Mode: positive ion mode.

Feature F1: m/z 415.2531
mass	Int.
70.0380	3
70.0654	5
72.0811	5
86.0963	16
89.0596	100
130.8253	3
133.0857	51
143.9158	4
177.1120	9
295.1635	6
By mass alone: 133.0857 C6H13O3+, 89.0596 C4H9O2+, 86.0963 C5H12N+, 72.0811 C4H10N+, 70.0654 C4H8N+. Formula: undetermined. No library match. It comes off at 159 s.

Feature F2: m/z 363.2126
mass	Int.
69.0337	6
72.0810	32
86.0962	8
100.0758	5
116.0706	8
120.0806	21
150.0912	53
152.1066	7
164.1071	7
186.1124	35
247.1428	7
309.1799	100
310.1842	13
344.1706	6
Likely formula C16H30N2O7 ([M+H]+, ion C16H31N2O7+). A better scan would help confirm this. (p = 0.73). It comes off at 163 s.
Peak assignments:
  309.1799 = C16H25N2O4+ (loss of 3 H2O)
  247.1428 = C14H19N2O2+
  186.1124 = C9H16NO3+
  164.1071 = C10H14NO+
  152.1066 = C9H14NO+
  150.0912 = C9H12NO+
  120.0806 = C8H10N+
  116.0706 = C5H10NO2+
  100.0758 = C5H10NO+
  86.0962 = C5H12N+
  72.0810 = C4H10N+
  69.0337 = C4H5O+

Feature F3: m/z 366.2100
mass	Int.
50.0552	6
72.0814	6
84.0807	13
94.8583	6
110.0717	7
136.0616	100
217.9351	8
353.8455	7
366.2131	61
Best ion formula, uncertain: C17H28N5O4+. (p = 0.67). It comes off at 164 s.
Peak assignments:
  366.2131 = C17H28N5O4+ precursor
  136.0616 = C5H6N5+
  110.0717 = C5H8N3+
  84.0807 = C5H10N+
  72.0814 = C4H10N+

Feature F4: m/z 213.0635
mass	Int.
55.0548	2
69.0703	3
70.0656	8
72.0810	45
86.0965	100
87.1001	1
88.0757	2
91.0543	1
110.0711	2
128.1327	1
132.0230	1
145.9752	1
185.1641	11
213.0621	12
Best ion formula, uncertain: C10H10N2NaO2+. Another ion of the same compound would help confirm this. Some main peaks are unassigned, so the spectrum may be mixed. It comes off at 174 s.

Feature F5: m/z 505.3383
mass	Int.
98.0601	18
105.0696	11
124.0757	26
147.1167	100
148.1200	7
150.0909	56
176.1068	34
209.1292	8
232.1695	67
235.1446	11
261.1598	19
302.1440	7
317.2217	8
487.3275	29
Losses from the precursor: H2O to 487.3275. By mass alone: 147.1167 C11H15+, 124.0757 C7H10NO+, 105.0696 C8H9+, 98.0601 C5H8NO+. Formula candidates: C30H46N2NaO3+, score 0.19; C27H45N4O5+, score 0.13. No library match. It comes off at 176 s.

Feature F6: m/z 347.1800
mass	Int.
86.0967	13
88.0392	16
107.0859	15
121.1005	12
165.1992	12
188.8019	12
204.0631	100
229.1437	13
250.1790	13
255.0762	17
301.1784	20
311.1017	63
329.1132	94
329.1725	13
By mass alone: 121.1005 C9H13+, 107.0859 C8H11+, 88.0392 C3H6NO2+, 86.0967 C5H12N+. Formula: undetermined. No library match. It comes off at 186 s.

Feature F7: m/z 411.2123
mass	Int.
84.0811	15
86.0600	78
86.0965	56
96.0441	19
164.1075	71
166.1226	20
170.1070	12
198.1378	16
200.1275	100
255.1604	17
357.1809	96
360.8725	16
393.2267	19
Likely formula C20H30N2O7 ([M+H]+, ion C20H31N2O7+). A better scan would help confirm this. (p = 0.84). It comes off at 194 s.
Peak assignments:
  357.1809 = C20H25N2O4+ (loss of 3 H2O)
  255.1604 = C17H21NO+•
  200.1275 = C10H18NO3+
  166.1226 = C10H16NO+
  164.1075 = C10H14NO+
  96.0441 = C5H6NO+
  86.0965 = C5H12N+
  86.0600 = C4H8NO+
  84.0811 = C5H10N+

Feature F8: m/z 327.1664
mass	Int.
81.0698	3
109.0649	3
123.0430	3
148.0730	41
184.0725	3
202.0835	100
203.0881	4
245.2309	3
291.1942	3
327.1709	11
Best ion formula, uncertain: C17H24N2NaO3+. (p = 0.69). It comes off at 197 s.
Peak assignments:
  327.1709 = C17H24N2NaO3+ precursor
  202.0835 = C10H13NNaO2+
  148.0730 = C7H11NNaO+

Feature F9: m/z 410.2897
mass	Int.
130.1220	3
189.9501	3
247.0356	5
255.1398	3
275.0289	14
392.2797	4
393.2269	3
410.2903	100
Best ion formula, uncertain: C23H40NO5+. A better scan would help confirm this. It comes off at 216 s.

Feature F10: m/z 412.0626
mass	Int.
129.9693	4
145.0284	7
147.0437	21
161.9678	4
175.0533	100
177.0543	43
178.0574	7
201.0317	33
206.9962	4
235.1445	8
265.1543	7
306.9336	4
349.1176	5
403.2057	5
Formula candidates: C18H20Cl2N3O2S+, score 0.09. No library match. It comes off at 225 s.

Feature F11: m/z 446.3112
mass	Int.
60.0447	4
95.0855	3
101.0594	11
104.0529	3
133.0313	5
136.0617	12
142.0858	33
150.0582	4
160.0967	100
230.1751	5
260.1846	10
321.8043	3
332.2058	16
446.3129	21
Best ion formula, uncertain: C23H44NO7+. (p = 0.54). It comes off at 230 s.
Peak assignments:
  446.3129 = C23H44NO7+ precursor
  332.2058 = C16H30NO6+
  260.1846 = C13H26NO4+
  230.1751 = C12H24NO3+
  160.0967 = C7H14NO3+
  142.0858 = C7H12NO2+
  101.0594 = C5H9O2+
Possible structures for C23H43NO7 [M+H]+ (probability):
  CCC1CCC(C)C(OC2C(C)CC(C)C(OC3OCC(C)(O)C(NC)C3O)C2O)O1 0.33
  none of these 0.67

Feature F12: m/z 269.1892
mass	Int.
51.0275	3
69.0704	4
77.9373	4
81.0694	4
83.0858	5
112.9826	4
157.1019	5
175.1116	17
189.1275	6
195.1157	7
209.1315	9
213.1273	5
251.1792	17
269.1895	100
Composition C19H25O+; not identified further. A better scan would help confirm this. (p = 0.97). It comes off at 238 s.
Peak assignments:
  269.1895 = C19H25O+ precursor
  251.1792 = C19H23+ (loss of H2O)
  213.1273 = C15H17O+ (loss of C4H8)
  209.1315 = C16H17+ (loss of C3H8O)
  195.1157 = C15H15+ (loss of C4H10O)
  189.1275 = C13H17O+ (loss of C6H8)
  175.1116 = C12H15O+ (loss of C7H10)
  157.1019 = C12H13+
  83.0858 = C6H11+
  81.0694 = C6H9+
  69.0704 = C5H9+

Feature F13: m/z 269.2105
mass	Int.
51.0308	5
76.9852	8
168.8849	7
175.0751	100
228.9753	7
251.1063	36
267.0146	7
Best ion formula, uncertain: C16H29O3+. Another ion of the same compound would help confirm this. Some main peaks are unassigned, so the spectrum may be mixed. It comes off at 245 s.

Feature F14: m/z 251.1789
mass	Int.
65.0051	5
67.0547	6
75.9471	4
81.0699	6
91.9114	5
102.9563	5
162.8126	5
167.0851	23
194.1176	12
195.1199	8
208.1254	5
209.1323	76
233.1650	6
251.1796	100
Composition C19H23+; not identified further. A better scan would help confirm this. (p = 0.97). It comes off at 248 s.
Peak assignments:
  251.1796 = C19H23+ precursor
  209.1323 = C16H17+ (loss of C3H6)
  167.0851 = C13H11+ (loss of C6H12)
  81.0699 = C6H9+
  67.0547 = C5H7+

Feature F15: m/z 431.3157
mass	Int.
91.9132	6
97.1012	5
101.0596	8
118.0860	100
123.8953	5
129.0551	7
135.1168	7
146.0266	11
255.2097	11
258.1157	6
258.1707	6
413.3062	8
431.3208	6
Best ion formula, uncertain: C27H43O4+. A better scan would help confirm this. Some main peaks are unassigned, so the spectrum may be mixed. It comes off at 248 s.

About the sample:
Organism or sample type: Mus musculus
MS platform: Q Exactive
Sample: sleep: ad libitum; latitude and longitude as deposited: 42.06 N, 87.67 W; method: C18 reverse phase, positive mode, Q Exactive; extract: methanol-water (1:1); material: stool; strain: C57BL/6N; treatment: MV; time: surgery
Dataset: ONR Primary - Stool
Keywords: sleep, GNPS, ONR, Stool, Metabolomics
